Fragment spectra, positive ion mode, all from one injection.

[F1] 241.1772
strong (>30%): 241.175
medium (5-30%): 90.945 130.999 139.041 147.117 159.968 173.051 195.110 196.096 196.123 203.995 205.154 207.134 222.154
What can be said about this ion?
Precursor loses 2 H2O to 205.154. Ion formula C12H26NaO3+; adduct and structure open. This ion alone may not settle the call. tR 3.7 min.

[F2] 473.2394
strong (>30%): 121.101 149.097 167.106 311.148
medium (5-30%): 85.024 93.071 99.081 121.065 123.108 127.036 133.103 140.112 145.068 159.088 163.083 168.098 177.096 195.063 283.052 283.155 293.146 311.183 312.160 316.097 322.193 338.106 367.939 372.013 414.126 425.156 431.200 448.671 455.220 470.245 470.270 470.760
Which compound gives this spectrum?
Precursor loses C6H10O5 to 311.183. Tentative composition C23H37O10+. This scan alone may not settle the call. Confidence 0.73. tR 3.5 min.

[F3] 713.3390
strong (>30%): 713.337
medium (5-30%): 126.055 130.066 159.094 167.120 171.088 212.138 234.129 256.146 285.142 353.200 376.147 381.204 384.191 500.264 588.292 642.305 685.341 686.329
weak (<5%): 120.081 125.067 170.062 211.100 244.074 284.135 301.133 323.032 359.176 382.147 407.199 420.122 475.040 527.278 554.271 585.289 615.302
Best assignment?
Precursor loses HCN to 686.329, CO to 685.341. C37H45N8O7+; most likely C37H44N8O7 as [M+H]+. No structure assigned. Class: Carboxylic acids and derivatives. This scan alone may not settle the call. Confidence 0.93. tR 3.9 min.
Ranked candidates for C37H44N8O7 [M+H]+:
- CC1NC(=O)CNC(=O)CNC(=O)C(Cc2ccccc2)NC(=O)C(Cc2c[nH]c3ccccc23)NC(=O)C2CCCN2C(=O)C2CCCN2C1=O (in silico), p=0.19
- not listed, p=0.81

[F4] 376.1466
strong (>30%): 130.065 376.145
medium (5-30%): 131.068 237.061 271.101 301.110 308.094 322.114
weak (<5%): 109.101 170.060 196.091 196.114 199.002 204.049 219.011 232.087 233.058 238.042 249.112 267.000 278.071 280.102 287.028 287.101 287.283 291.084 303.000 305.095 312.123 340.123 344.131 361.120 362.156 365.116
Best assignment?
Precursor loses 3 H2O to 322.114. Small ions: 130.065 C9H8N+, 109.101 C8H13+. Possible markers: 130.065 (indole methylene). Formula: undetermined. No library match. tR 3.9 min.

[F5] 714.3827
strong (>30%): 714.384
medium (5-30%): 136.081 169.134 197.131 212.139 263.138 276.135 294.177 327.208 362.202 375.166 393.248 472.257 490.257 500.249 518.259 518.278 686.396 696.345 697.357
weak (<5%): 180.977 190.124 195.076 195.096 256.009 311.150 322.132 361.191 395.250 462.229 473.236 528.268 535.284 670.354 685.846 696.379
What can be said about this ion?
Precursor loses NH3 to 697.357. Tentative composition C35H52N7O9+. This scan alone may not settle the call. Confidence 0.79. tR 3.6 min.

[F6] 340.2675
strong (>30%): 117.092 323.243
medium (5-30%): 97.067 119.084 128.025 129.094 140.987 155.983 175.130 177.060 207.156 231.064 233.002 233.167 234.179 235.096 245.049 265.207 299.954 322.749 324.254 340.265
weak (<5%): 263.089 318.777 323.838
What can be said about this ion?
C16H38NO6+; most likely C16H34O6 as [M+NH4]+. No structure assigned. This scan alone may not settle the call. Confidence 0.91. tR 3.8 min.
Ranked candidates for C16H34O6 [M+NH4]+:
- COCC(C)OCC(C)OCC(C)OCC(C)OCC(C)O, p=0.15
- COCCCOCCCOCCCOCCCOCCCO (in silico), p=0.12
- COC(C)COC(C)COC(C)COC(C)COC(C)CO, p=0.11
- not listed, p=0.62

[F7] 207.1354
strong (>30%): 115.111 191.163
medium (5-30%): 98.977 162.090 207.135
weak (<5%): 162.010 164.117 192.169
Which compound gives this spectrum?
C11H20NaO2+; most likely C11H20O2 as [M+Na]+. No structure assigned. This ion alone may not settle the call. Confidence 0.88. tR 3.9 min.

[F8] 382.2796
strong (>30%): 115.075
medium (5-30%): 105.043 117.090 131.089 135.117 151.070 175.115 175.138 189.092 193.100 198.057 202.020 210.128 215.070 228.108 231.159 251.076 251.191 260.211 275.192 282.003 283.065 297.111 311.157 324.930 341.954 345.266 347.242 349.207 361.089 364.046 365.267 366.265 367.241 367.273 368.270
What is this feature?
Precursor loses H2O + NH3 to 347.242. Small ions: 135.117 C10H15+. Formula candidates: C18H40NO7+ 0.22. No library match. tR 3.8 min.

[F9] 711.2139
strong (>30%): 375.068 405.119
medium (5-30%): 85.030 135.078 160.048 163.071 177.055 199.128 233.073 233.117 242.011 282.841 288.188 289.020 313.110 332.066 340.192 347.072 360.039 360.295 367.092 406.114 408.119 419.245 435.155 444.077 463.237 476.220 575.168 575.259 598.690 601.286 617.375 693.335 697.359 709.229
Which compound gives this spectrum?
Tentative composition C32H39O18+. This scan alone may not settle the call. Confidence 0.81. tR 3.7 min.

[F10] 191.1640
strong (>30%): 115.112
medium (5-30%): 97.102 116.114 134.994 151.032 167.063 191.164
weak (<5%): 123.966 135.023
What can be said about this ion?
Main product ions: 115.112 C7H15O+, 97.102 C7H13+. Tentative composition C10H23O3+. Confidence 0.66. tR 3.9 min.
Ranked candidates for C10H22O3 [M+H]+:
- 1-(1-butoxypropan-2-yloxy)propan-2-ol, CCCCOCC(C)OCC(C)O, p=0.13
- not listed, p=0.87

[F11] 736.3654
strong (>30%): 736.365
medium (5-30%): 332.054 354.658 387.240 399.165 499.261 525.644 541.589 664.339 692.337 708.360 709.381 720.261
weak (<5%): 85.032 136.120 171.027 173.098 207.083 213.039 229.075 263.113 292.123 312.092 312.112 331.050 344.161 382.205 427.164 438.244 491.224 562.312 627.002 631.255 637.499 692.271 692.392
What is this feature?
C35H51N7NaO9+; most likely C35H51N7O9 as [M+Na]+. No structure assigned. Class: Carboxylic acids and derivatives. This ion alone may not settle the call. Confidence 0.92. tR 3.6 min.

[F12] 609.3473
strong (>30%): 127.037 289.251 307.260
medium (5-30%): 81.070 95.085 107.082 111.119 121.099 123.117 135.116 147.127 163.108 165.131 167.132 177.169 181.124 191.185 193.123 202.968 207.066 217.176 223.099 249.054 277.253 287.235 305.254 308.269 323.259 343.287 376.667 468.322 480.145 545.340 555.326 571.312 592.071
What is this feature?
Small ions: 135.116 C10H15+, 123.117 C9H15+, 81.070 C6H9+. Formula: undetermined. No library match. tR 3.6 min.

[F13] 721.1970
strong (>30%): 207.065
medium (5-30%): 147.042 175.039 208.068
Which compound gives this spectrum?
Main product ions: 207.065 C11H11O4+, 175.039 C10H7O3+. Tentative composition C33H37O18+. Confidence 0.67. tR 3.6 min.

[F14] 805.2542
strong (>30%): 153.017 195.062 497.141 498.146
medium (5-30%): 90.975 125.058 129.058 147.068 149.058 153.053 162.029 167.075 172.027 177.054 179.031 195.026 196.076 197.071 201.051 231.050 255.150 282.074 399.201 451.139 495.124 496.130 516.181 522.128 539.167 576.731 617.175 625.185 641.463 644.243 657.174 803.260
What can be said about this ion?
Peaks explained: 497.141 C26H25O10+, 153.017 C7H5O4+. Tentative composition C38H45O19+. Confidence 0.51. tR 3.5 min.

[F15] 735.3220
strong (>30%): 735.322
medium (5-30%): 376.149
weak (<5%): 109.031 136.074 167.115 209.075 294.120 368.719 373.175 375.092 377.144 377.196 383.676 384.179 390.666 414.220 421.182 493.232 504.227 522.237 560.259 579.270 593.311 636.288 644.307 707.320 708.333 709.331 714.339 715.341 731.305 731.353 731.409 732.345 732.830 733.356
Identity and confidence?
[M+Na]+ of C37H44N8O7; a weak lead is Citrusin II, CC1NC(=O)C2CCCN2C(=O)CNC(=O)CNC(=O)C(Cc2c[nH]c3ccccc23)NC(=O)C(Cc2ccccc2)NC(=O)C2CCCN2C1=O or something close to it. This scan alone may not settle the call. Confidence 0.51. tR 3.9 min.

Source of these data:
Organism or sample type: Citrus sinensis
Instrument: maXis 4G
Extract: ethanol (100%)
Material: leaf
Dataset: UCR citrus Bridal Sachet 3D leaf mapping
